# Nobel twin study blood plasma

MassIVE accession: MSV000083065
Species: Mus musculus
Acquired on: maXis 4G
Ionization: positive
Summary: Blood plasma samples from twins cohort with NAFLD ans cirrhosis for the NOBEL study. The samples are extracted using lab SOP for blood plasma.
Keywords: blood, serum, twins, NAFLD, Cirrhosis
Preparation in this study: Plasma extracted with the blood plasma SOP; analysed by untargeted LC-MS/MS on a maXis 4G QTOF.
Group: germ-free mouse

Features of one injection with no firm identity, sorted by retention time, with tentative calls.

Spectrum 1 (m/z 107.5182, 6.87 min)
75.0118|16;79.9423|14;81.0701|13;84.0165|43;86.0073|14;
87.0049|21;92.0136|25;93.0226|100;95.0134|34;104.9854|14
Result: No formula scored well. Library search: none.

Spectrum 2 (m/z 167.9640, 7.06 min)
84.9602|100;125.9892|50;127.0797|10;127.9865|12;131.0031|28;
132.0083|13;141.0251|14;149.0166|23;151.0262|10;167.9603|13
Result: Likely calcium adduct ion: CaC4H3N3Cl+.

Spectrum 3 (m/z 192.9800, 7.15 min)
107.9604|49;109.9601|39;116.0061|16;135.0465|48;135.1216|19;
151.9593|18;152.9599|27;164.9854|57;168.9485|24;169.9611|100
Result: Likely inorganic or metal-containing ion.

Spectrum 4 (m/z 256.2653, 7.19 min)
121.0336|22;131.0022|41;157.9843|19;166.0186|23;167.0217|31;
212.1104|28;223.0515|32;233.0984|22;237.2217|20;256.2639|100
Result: No formula scored well. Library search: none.

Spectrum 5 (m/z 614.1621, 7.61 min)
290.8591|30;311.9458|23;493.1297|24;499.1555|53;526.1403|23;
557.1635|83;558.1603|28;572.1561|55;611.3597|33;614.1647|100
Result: Precursor loses C2H2O to 572.1561. No formula scored well. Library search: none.

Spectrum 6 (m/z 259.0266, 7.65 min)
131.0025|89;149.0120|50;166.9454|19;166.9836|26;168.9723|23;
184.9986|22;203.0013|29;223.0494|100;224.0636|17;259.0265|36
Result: No formula scored well. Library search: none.

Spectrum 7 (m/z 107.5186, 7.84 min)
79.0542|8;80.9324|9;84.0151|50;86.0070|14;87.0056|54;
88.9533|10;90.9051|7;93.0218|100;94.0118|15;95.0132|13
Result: No formula scored well. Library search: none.

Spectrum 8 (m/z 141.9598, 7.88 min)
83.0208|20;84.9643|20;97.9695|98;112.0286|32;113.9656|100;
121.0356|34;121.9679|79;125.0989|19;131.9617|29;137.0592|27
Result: Likely inorganic or metal-containing ion.
